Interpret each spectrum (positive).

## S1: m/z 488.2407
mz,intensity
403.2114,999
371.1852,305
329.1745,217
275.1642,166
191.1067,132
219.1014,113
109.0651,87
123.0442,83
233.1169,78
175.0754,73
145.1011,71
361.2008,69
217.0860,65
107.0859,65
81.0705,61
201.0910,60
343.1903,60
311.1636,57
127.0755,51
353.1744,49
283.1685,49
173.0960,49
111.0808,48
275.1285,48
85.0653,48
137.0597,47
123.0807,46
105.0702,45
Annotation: Formula candidates: C23H39NO8P+ (score 0.62, explains 93%). If C23H39NO8P+: peaks explained: 371.1852 C22H27O5+, 361.2008 C21H29O5+, 353.1744 C22H25O4+, 343.1903 C21H27O4+, 329.1745 C20H25O4+, 275.1642 C17H23O3+, 275.1285 C16H19O4+, 233.1169 C14H17O3+, 219.1014 C13H15O3+, 217.0860 C13H13O3+, 201.0910 C13H13O2+, 191.1067 C12H15O2+, 175.0754 C11H11O2+, 173.0960 C12H13O+, 145.1011 C11H13+, 137.0597 C8H9O2+, 127.0755 C7H11O2+, 123.0442 C7H7O2+, 111.0808 C7H11O+, 109.0651 C7H9O+, 107.0859 C8H11+, 105.0702 C8H9+, 85.0653 C5H9O+, 81.0705 C6H9+. Observed at 9.5 min.

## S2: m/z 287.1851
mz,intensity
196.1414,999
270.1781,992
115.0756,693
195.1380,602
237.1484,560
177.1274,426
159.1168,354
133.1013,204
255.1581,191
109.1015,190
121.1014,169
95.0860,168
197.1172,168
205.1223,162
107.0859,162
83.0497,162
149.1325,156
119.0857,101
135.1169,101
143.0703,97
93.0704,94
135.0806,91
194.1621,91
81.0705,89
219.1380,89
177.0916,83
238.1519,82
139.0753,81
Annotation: Ion C15H27O5+, likely [M+H]+ of C15H26O5; structure open. (p = 0.85). Observed at 9.7 min.
Annotated peaks: m/z 81.0705 C6H9+; m/z 83.0497 C5H7O+; m/z 93.0704 C7H9+ (C8H18O5 lost); m/z 95.0860 C7H11+ (C8H16O5 lost); m/z 107.0859 C8H11+ (C7H16O5 lost); m/z 109.1015 C8H13+ (C7H14O5 lost); m/z 115.0756 C6H11O2+ (C9H16O3 lost); m/z 119.0857 C9H11+ (C6H16O5 lost); m/z 135.0806 C9H11O+ (C6H16O4 lost); m/z 135.1169 C10H15+ (C5H12O5 lost); m/z 139.0753 C8H11O2+ (C7H16O3 lost); m/z 143.0703 C7H11O3+ (C8H16O2 lost); m/z 149.1325 C11H17+ (C4H10O5 lost); m/z 159.1168 C12H15+ (C3H12O5 lost); m/z 177.1274 C12H17O+ (C3H10O4 lost); m/z 195.1380 C12H19O2+ (C3H8O3 lost); m/z 197.1172 C11H17O3+ (C4H10O2 lost); m/z 205.1223 C13H17O2+ (C2H10O3 lost); m/z 219.1380 C14H19O2+ (CH8O3 lost); m/z 237.1484 C14H21O3+ (CH6O2 lost)

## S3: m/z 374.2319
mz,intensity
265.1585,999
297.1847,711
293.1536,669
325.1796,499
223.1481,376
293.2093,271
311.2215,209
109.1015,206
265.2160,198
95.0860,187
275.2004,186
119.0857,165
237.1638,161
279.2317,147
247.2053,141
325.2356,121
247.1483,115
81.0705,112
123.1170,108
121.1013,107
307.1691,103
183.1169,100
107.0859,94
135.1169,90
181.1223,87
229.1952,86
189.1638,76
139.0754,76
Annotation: Best ion formula, uncertain: C22H32NO4+. (p = 0.65). Observed at 10.6 min.
Annotated peaks: m/z 81.0705 C6H9+; m/z 95.0860 C7H11+; m/z 107.0859 C8H11+; m/z 109.1015 C8H13+; m/z 119.0857 C9H11+; m/z 123.1170 C9H15+; m/z 135.1169 C10H15+; m/z 139.0754 C8H11O2+; m/z 181.1223 C11H17O2+ (C11H15NO2 lost); m/z 183.1169 C14H15+ (C8H17NO4 lost); m/z 189.1638 C14H21+ (C8H11NO4 lost); m/z 223.1481 C17H19+ (C5H13NO4 lost); m/z 229.1952 C17H25+ (C5H7NO4 lost); m/z 237.1638 C18H21+ (C4H11NO4 lost); m/z 247.1483 C19H19+ (C3H13NO4 lost); m/z 247.2053 C17H27O+ (C5H5NO3 lost); m/z 265.1585 C19H21O+ (C3H11NO3 lost); m/z 265.2160 C17H29O2+ (C5H3NO2 lost); m/z 275.2004 C18H27O2+ (C4H5NO2 lost); m/z 293.1536 C20H21O2+ (C2H11NO2 lost); m/z 297.1847 C20H25O2+ (C2H7NO2 lost); m/z 307.1691 C21H23O2+ (CH9NO2 lost); m/z 325.1796 C21H25O3+ (CH7NO lost)

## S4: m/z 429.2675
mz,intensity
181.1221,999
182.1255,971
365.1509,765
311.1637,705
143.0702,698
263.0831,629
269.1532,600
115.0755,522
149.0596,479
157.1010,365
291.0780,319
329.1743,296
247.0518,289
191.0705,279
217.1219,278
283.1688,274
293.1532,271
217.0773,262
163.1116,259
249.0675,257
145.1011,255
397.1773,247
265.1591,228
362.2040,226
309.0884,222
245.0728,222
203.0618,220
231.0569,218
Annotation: Ion C22H38NO7+, likely [M+NH4]+ of C22H34O7; structure open. What was isolated is the M+1 isotope of that ion. (p = 0.80). Observed at 8.7 min.

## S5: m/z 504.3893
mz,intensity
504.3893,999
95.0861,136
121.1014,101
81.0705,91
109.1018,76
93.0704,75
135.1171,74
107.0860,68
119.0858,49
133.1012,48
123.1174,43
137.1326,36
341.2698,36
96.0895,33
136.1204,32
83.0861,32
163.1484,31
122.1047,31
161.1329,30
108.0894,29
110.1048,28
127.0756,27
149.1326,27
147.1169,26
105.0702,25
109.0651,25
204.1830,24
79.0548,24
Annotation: Fragments with one fitting formula: 163.1484 C12H19+, 161.1329 C12H17+, 149.1326 C11H17+, 147.1169 C11H15+, 137.1326 C10H17+, 135.1171 C10H15+, 127.0756 C7H11O2+, 123.1174 C9H15+, 119.0858 C9H11+, 109.1018 C8H13+, 109.0651 C7H9O+, 107.0860 C8H11+, 105.0702 C8H9+, 95.0861 C7H11+, 93.0704 C7H9+, 83.0861 C6H11+, 79.0548 C6H7+. Observed at 11.3 min.

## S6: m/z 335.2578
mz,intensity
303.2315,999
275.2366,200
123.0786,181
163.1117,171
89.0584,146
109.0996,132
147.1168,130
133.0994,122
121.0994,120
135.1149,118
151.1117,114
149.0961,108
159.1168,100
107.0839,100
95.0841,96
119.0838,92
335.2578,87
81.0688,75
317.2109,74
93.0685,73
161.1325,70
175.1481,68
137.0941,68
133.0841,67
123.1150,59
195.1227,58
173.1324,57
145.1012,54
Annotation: The ion is C21H35O3+. A better scan would help confirm this. (p = 0.96). Observed at 10.3 min.
Annotated peaks: m/z 145.1012 C11H13+ (C10H22O3 lost); m/z 147.1168 C11H15+ (C10H20O3 lost); m/z 149.0961 C10H13O+ (C11H22O2 lost); m/z 151.1117 C10H15O+ (C11H20O2 lost); m/z 159.1168 C12H15+ (C9H20O3 lost); m/z 161.1325 C12H17+ (C9H18O3 lost); m/z 163.1117 C11H15O+ (C10H20O2 lost); m/z 173.1324 C13H17+ (C8H18O3 lost); m/z 175.1481 C13H19+ (C8H16O3 lost); m/z 275.2366 C19H31O+ (C2H4O2 lost); m/z 303.2315 C20H31O2+ (CH4O lost); m/z 335.2578 C21H35O3+ precursor

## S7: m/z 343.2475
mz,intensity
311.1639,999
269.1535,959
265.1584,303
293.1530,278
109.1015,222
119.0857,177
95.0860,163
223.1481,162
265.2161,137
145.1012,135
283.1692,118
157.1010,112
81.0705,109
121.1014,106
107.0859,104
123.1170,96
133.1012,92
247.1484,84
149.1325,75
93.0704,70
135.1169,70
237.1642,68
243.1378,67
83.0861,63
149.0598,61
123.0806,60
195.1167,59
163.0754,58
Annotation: Best ion formula, uncertain: C19H35O5+. This ion alone may not settle the call. Some main peaks are unassigned, so the spectrum may be mixed. Observed at 10.2 min.

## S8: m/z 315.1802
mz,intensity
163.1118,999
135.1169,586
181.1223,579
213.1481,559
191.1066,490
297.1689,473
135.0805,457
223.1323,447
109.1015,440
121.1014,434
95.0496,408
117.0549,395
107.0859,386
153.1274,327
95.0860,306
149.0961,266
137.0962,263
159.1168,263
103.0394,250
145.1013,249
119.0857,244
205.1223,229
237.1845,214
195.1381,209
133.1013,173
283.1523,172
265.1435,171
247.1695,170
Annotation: Ion C16H27O6+, likely [M+H]+ of C16H26O6; structure open. (p = 0.85). Observed at 9.1 min.
Annotated peaks: m/z 95.0496 C6H7O+; m/z 95.0860 C7H11+; m/z 103.0394 C4H7O3+; m/z 107.0859 C8H11+; m/z 109.1015 C8H13+; m/z 117.0549 C5H9O3+ (C11H18O3 lost); m/z 119.0857 C9H11+ (C7H16O6 lost); m/z 135.0805 C9H11O+ (C7H16O5 lost); m/z 135.1169 C10H15+ (C6H12O6 lost); m/z 137.0962 C9H13O+ (C7H14O5 lost); m/z 145.1013 C11H13+ (C5H14O6 lost); m/z 149.0961 C10H13O+ (C6H14O5 lost); m/z 153.1274 C10H17O+ (C6H10O5 lost); m/z 159.1168 C12H15+ (C4H12O6 lost); m/z 163.1118 C11H15O+ (C5H12O5 lost); m/z 181.1223 C11H17O2+ (C5H10O4 lost); m/z 195.1381 C12H19O2+ (C4H8O4 lost); m/z 205.1223 C13H17O2+ (C3H10O4 lost); m/z 213.1481 C12H21O3+ (C4H6O3 lost); m/z 223.1323 C13H19O3+ (C3H8O3 lost); m/z 237.1845 C15H25O2+ (CH2O4 lost); m/z 265.1435 C15H21O4+ (CH6O2 lost)

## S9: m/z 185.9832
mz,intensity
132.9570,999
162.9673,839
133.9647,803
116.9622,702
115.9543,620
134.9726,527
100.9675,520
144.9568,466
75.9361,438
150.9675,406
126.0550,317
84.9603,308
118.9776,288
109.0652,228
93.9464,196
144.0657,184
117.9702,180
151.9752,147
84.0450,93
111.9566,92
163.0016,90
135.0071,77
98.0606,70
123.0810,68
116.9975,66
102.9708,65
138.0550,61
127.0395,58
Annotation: Likely inorganic or metal-containing ion. (p = 0.80). Observed at 13.5 min.

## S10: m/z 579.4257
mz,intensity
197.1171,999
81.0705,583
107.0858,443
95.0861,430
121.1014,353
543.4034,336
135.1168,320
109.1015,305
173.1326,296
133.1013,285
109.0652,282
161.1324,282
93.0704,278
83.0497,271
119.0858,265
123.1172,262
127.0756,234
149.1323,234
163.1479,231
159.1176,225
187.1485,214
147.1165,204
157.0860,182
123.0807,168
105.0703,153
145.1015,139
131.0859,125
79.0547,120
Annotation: Fragments with one fitting formula: 173.1326 C13H17+, 161.1324 C12H17+, 157.0860 C8H13O3+, 149.1323 C11H17+, 145.1015 C11H13+, 135.1168 C10H15+, 131.0859 C10H11+, 127.0756 C7H11O2+, 123.1172 C9H15+, 119.0858 C9H11+, 109.1015 C8H13+, 109.0652 C7H9O+, 107.0858 C8H11+, 105.0703 C8H9+, 95.0861 C7H11+, 93.0704 C7H9+, 83.0497 C5H7O+, 79.0547 C6H7+. Observed at 11.9 min.

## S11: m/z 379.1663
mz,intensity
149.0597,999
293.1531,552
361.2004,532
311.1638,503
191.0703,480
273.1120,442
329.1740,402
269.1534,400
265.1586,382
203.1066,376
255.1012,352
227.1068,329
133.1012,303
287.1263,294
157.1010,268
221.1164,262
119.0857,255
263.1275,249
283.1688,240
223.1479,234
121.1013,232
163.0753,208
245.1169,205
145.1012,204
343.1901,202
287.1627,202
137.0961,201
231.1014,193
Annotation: Losses from the precursor: HCl to 343.1901. Fragments with one fitting formula: 157.1010 C12H13+, 145.1012 C11H13+, 137.0961 C9H13O+, 119.0857 C9H11+. Observed at 8.7 min.

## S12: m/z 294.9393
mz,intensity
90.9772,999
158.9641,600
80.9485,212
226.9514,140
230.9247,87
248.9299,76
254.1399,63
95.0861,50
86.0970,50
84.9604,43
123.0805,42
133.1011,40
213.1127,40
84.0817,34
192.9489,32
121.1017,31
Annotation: Likely inorganic or metal-containing ion. (p = 0.80). Observed at 13.1 min.

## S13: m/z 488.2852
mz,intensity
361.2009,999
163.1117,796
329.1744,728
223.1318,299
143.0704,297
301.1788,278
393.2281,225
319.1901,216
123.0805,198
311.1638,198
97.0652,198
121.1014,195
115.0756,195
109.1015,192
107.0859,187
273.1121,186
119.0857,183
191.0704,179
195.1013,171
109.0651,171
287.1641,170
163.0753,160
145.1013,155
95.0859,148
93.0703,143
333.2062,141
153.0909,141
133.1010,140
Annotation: Fragments with one fitting formula: 163.1117 C11H15O+, 145.1013 C11H13+, 143.0704 C7H11O3+, 119.0857 C9H11+, 115.0756 C6H11O2+, 109.1015 C8H13+, 109.0651 C7H9O+, 107.0859 C8H11+, 97.0652 C6H9O+, 95.0859 C7H11+, 93.0703 C7H9+. Observed at 9.0 min.

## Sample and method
Source given for the study: environmental samples
Acquired on: Q Exactive
This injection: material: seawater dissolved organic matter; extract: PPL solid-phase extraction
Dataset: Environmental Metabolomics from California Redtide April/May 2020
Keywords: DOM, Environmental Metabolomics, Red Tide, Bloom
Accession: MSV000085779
